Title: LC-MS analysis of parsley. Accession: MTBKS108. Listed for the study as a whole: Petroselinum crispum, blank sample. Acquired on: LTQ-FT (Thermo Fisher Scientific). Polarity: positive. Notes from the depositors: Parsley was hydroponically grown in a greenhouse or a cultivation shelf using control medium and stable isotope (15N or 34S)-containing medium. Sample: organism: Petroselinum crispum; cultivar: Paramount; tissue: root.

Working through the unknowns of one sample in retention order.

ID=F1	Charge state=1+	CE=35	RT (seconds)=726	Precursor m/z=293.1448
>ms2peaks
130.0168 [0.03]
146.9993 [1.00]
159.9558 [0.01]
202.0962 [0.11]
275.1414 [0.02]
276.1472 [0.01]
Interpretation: Ranked ion formulas (unconfirmed): C12H26N2O2PS+, score 0.23.

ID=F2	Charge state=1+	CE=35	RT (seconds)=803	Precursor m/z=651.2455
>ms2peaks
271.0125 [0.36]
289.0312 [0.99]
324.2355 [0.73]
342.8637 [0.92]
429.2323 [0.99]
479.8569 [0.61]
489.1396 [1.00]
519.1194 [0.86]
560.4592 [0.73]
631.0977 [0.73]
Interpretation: [M+NH4]+ of C23H39NO19; a weak lead is Glycan 3'-Sialyllactose, CC(=O)NC1C(O)CC(OC2C(O)C(CO)OC(OC3C(CO)OC(O)C(O)C3O)C2O)(C(=O)O)OC1C(O)C(O)CO or something close to it.

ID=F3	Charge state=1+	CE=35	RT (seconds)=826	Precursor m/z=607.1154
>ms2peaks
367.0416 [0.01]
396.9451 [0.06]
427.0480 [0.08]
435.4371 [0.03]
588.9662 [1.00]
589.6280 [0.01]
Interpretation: Reads as inorganic or metal-containing ion.

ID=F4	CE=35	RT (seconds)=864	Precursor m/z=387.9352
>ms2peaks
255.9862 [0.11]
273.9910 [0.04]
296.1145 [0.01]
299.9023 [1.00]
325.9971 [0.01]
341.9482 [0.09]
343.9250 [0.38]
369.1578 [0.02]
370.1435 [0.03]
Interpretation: Reads as inorganic or metal-containing ion.

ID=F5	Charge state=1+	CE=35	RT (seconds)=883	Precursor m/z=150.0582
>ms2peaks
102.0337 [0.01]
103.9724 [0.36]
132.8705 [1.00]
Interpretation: Ion formula probably C5H12NO2S+. Much of the strong signal is not assigned to this ion. The spectrum may be mixed.

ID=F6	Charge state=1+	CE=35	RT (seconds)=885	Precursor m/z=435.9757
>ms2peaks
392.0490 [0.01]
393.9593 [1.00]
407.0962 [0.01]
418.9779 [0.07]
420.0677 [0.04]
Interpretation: Reads as inorganic or metal-containing ion. The spectrum may be mixed.

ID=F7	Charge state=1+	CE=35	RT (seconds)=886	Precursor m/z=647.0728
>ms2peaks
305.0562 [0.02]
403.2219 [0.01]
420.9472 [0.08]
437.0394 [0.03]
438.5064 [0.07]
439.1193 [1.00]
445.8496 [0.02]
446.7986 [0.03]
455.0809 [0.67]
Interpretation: Ranked ion formulas (unconfirmed): C16H29N2O21P2+, score 0.37.

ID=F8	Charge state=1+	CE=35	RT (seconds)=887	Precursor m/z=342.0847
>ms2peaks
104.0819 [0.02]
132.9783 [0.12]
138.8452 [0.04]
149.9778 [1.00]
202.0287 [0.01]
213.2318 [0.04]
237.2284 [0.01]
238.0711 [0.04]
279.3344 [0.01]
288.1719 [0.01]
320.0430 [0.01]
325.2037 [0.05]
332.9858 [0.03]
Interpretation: Ranked ion formulas (unconfirmed): C13H17N3O6P+, score 0.35.

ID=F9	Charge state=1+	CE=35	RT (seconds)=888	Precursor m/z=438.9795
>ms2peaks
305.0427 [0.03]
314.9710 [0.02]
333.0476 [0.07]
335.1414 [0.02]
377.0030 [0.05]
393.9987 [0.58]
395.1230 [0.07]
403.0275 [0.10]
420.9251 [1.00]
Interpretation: Reads as inorganic or metal-containing ion. This scan alone may not settle the call.

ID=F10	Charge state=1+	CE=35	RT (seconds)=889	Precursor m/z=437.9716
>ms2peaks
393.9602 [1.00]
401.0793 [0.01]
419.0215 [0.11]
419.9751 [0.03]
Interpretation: Reads as inorganic or metal-containing ion. This scan alone may not settle the call.

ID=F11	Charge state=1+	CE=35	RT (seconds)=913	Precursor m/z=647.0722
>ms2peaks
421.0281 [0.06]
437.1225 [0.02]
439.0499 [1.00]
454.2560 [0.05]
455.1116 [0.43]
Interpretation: Ranked ion formulas (unconfirmed): C28H25O14P2+, score 0.27.

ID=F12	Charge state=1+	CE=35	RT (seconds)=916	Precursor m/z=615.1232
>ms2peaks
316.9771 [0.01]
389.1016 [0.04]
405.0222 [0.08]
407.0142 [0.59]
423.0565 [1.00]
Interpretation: Ranked ion formulas (unconfirmed): C28H29ClNaO12+, score 0.30.

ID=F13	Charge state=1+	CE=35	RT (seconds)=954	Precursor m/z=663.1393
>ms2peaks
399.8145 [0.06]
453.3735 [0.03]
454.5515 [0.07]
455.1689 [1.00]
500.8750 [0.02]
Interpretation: Ranked ion formulas (unconfirmed): C26H31O20+, score 0.27; C19H36O23P+, score 0.12.

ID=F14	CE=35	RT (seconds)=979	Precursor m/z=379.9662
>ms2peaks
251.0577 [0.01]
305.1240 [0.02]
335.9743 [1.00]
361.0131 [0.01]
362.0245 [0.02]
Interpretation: Reads as inorganic or metal-containing ion.

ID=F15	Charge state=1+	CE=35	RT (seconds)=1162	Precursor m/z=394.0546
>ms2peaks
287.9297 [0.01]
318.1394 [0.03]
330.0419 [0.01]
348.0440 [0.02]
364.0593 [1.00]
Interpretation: Ranked ion formulas (unconfirmed): C20H12NO8+, score 0.08.
